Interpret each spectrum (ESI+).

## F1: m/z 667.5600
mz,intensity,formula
667.5615,47,C39H75N2O6+ precursor
369.3136,4,
353.2899,3,
352.2856,10,
351.3007,5,C21H39N2O2+
333.2897,3,
237.2222,3,
159.0764,4,C6H11N2O3+
133.0968,8,C5H13N2O2+
116.0884,6,
116.0706,22,C5H10NO2+
115.0863,100,C5H11N2O+
97.0752,2,
70.0642,20,C4H8N+
C39H75N2O6+; most likely C39H74N2O6 as [M+H]+. No structure assigned. Class: Carboxylic acids and derivatives. (p = 0.88). tR 18.1 min.
Possible structures for C39H74N2O6 [M+H]+ (probability): 11% CCCCCCC=CCCCCCCCC(O)CC(=O)OC(CCCCCCCCCCCCC)CC(=O)NC(CCCN)C(=O)O (in silico); 89% something else

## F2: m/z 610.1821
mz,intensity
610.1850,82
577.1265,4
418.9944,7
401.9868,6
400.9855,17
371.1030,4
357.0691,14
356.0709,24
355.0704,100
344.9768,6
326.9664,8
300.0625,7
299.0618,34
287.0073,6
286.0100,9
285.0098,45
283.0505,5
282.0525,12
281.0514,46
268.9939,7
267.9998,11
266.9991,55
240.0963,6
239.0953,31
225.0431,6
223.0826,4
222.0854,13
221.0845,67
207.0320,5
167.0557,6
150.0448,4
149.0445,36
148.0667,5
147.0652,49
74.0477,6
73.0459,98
Fragments with one fitting formula: 149.0445 C5H9O5+, 147.0652 C6H11O4+. No formula scored well. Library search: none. tR 21.8 min.

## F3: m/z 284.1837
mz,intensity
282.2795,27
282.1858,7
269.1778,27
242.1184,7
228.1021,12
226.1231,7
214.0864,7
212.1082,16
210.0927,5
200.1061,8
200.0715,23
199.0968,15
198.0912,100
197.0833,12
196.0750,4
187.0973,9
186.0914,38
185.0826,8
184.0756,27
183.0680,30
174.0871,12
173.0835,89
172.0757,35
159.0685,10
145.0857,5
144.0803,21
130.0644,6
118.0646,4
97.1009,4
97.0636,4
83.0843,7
No formula scored well. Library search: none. tR 14.8 min.

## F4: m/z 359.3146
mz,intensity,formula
342.3089,22,
341.3056,100,C21H41O3+ (loss of H2O)
285.2781,11,C18H37O2+ (loss of C3H6O2)
268.2723,16,
267.2689,91,
250.2609,2,
249.2579,8,C18H33+ (loss of C3H10O4)
193.1956,3,
179.1786,2,
167.1793,2,
165.1648,3,
153.1637,3,
151.1482,5,C11H19+
137.1326,13,C10H17+
127.1485,3,
125.1325,4,C9H17+
123.1168,16,C9H15+
113.1319,5,C8H17+
111.1166,12,C8H15+
110.1050,3,
109.1008,32,C8H13+
99.1161,5,C7H15+
97.1008,24,C7H13+
96.0883,4,
95.0853,58,C7H11+
85.1007,32,C6H13+
83.0852,17,C6H11+
82.0721,3,
81.0691,29,C6H9+
71.0847,20,C5H11+
69.0692,3,
67.0533,5,C5H7+
Probably MG 18:0, C21H42O4, as [M+H]+. (p = 0.78). tR 16.3 min.

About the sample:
Organism: Burkholderia thailandensis
Mass spectrometer: impact II
Study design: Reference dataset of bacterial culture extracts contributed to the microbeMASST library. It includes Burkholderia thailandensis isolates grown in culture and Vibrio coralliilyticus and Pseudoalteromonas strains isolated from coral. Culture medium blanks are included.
Extract: ethyl acetate (100%)
Material: bacterial culture extract
